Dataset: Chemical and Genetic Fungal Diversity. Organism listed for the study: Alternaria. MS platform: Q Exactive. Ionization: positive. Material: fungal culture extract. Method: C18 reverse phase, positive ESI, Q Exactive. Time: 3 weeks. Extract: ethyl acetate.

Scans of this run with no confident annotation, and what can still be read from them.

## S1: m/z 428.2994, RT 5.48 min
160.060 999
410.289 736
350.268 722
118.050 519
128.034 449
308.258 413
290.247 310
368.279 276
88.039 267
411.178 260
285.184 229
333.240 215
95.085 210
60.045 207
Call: Ion C23H42NO6+, likely [M+H]+ of C23H41NO6; structure open.
Peak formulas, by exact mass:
  60.045 = C2H6NO+
  88.039 = C3H6NO2+
  95.085 = C7H11+
  118.050 = C4H8NO3+
  128.034 = C5H6NO3+
  160.060 = C6H10NO4+
  290.247 = C19H32NO+ (C4H10O5 lost)
  308.258 = C19H34NO2+ (C4H8O4 lost)
  333.240 = C21H33O3+ (C2H9NO3 lost)
  350.268 = C21H36NO3+ (C2H6O3 lost)
  368.279 = C21H38NO4+ (C2H4O2 lost)
  410.289 = C23H40NO5+ (H2O lost)

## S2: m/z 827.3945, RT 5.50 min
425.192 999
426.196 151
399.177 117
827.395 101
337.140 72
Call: Tentative composition C46H60NaO12+.
Peak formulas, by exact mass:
  337.140 = C19H22NaO4+
  399.177 = C21H28NaO6+
  425.192 = C23H30NaO6+
  827.395 = C46H60NaO12+ precursor

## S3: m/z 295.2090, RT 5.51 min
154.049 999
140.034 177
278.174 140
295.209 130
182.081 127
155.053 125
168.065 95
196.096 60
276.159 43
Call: Not annotated.

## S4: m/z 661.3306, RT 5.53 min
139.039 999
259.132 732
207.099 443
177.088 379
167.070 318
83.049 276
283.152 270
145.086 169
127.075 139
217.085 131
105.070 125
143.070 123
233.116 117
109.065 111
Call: Low-mass fragments fit 145.086 C7H13O3+, 143.070 C7H11O3+, 139.039 C7H7O3+, 127.075 C7H11O2+, 109.065 C7H9O+, 105.070 C8H9+, 83.049 C5H7O+.

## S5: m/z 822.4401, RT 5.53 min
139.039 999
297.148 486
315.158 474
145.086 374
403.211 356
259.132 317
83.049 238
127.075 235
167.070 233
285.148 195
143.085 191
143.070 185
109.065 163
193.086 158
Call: Tentative composition C46H64NO12+. Another ion of the same compound would help confirm this.
Peak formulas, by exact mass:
  83.049 = C5H7O+
  109.065 = C7H9O+
  127.075 = C7H11O2+
  139.039 = C7H7O3+
  143.070 = C7H11O3+
  143.085 = C11H11+
  145.086 = C7H13O3+
  167.070 = C9H11O3+
  193.086 = C11H13O3+
  259.132 = C16H19O3+
  285.148 = C18H21O3+
  297.148 = C19H21O3+
  315.158 = C19H23O4+
  403.211 = C23H31O6+

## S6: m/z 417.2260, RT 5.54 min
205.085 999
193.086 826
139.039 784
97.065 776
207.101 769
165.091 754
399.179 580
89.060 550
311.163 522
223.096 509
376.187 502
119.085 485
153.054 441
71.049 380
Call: Tentatively Citreoviridin D, COc1c(C)c(C=CC=CC=CC(C)=CC2(C)OC(C)C(C)(O)C2O)oc(=O)c1C or a related isomer (C24H32O6, [M+H]+).
Peak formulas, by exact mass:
  71.049 = C4H7O+
  97.065 = C6H9O+
  119.085 = C9H11+
  139.039 = C7H7O3+
  153.054 = C8H9O3+
  165.091 = C10H13O2+
  193.086 = C11H13O3+
  205.085 = C12H13O3+
  207.101 = C12H15O3+
  223.096 = C12H15O4+ (C12H18O2 lost)
  311.163 = C20H23O3+ (C4H10O3 lost)
  376.187 = C21H28O6+•
Candidates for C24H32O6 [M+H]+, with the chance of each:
  Citreoviridin D, COc1c(C)c(C=CC=CC=CC(C)=CC2(C)OC(C)C(C)(O)C2O)oc(=O)c1C 18%
  Verrucosidin, COc1c(C)c(C2(C)OC2C(C)=CC(C)=CC2(C)OC(C)C3(C)OC23)oc(=O)c1C 6%
  not listed 76%

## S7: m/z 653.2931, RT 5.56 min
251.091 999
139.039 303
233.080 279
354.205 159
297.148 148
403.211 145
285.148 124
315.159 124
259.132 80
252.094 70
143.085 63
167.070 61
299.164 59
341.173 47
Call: Tentative composition C36H45O11+.
Peak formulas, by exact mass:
  139.039 = C7H7O3+
  143.085 = C11H11+
  167.070 = C9H11O3+
  233.080 = C13H13O4+
  251.091 = C13H15O5+
  259.132 = C16H19O3+
  285.148 = C18H21O3+
  297.148 = C19H21O3+
  299.164 = C19H23O3+
  315.159 = C19H23O4+
  341.173 = C21H25O4+
  403.211 = C23H31O6+

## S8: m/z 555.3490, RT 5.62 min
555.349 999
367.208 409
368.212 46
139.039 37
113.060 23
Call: Low-mass fragments fit 139.039 C7H7O3+, 113.060 C6H9O2+.

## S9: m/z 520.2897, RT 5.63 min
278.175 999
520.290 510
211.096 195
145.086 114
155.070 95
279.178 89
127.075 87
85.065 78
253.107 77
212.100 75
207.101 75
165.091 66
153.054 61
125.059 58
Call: Candidate ion formulas, none certain: C28H42NO8+ 0.77. Assuming C28H42NO8+: fragments: 278.175 C16H24NO3+, 253.107 C13H17O5+, 211.096 C11H15O4+, 207.101 C12H15O3+, 165.091 C10H13O2+, 155.070 C8H11O3+, 153.054 C8H9O3+, 145.086 C7H13O3+, 127.075 C7H11O2+, 125.059 C7H9O2+, 85.065 C5H9O+.

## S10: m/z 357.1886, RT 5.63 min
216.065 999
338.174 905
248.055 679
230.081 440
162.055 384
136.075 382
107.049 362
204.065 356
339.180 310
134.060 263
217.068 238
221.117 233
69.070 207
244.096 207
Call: Low-mass fragments fit 136.075 C8H10NO+, 107.049 C7H7O+, 69.070 C5H9+.

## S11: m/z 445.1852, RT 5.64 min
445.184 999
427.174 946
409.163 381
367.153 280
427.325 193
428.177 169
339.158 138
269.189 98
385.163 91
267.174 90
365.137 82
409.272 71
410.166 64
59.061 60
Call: Tentative composition C24H29O8+.
Peak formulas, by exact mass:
  267.174 = C19H23O+ (C5H6O7 lost)
  269.189 = C19H25O+ (C5H4O7 lost)
  339.158 = C21H23O4+ (C3H6O4 lost)
  365.137 = C22H21O5+ (C2H8O3 lost)
  367.153 = C22H23O5+ (C2H6O3 lost)
  385.163 = C22H25O6+ (C2H4O2 lost)
  409.163 = C24H25O6+ (2 H2O lost)
  427.174 = C24H27O7+ (H2O lost)
  445.184 = C24H29O8+ precursor

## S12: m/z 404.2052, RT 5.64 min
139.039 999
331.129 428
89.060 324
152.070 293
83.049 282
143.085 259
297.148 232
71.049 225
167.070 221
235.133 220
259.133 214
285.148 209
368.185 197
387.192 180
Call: Ion C22H30NO6+, likely [M+H]+ of C22H29NO6; structure open.
Peak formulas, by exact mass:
  71.049 = C4H7O+
  83.049 = C5H7O+
  139.039 = C7H7O3+
  143.085 = C11H11+
  152.070 = C8H10NO2+
  167.070 = C9H11O3+
  235.133 = C14H19O3+ (C8H11NO3 lost)
  259.133 = C16H19O3+ (C6H11NO3 lost)
  285.148 = C18H21O3+ (C4H9NO3 lost)
  297.148 = C19H21O3+ (C3H9NO3 lost)
  368.185 = C22H26NO4+ (2 H2O lost)

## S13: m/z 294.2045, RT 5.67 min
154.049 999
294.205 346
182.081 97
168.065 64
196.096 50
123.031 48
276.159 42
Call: Ion C17H28NO3+, likely [M+H]+ of C17H27NO3; structure open.
Peak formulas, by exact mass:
  154.049 = C7H8NO3+ (C10H20 lost)
  168.065 = C8H10NO3+ (C9H18 lost)
  182.081 = C9H12NO3+ (C8H16 lost)
  196.096 = C10H14NO3+ (C7H14 lost)
  294.205 = C17H28NO3+ precursor

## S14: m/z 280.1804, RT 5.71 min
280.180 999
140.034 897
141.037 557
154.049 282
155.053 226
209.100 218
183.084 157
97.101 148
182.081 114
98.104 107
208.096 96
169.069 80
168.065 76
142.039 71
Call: Low-mass fragments fit 97.101 C7H13+.

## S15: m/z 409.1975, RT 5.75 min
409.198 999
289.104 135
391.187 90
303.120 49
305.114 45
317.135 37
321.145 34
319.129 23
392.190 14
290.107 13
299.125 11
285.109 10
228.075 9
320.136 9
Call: Tentative composition C23H30NaO5+.
Peak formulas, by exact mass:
  285.109 = C15H18NaO4+ (C8H12O lost)
  289.104 = C14H18NaO5+ (C9H12 lost)
  299.125 = C16H20NaO4+ (C7H10O lost)
  303.120 = C15H20NaO5+ (C8H10 lost)
  305.114 = C18H18NaO3+ (C5H12O2 lost)
  317.135 = C16H22NaO5+ (C7H8 lost)
  319.129 = C19H20NaO3+ (C4H10O2 lost)
  321.145 = C19H22NaO3+ (C4H8O2 lost)
  391.187 = C23H28NaO4+ (H2O lost)
  409.198 = C23H30NaO5+ precursor
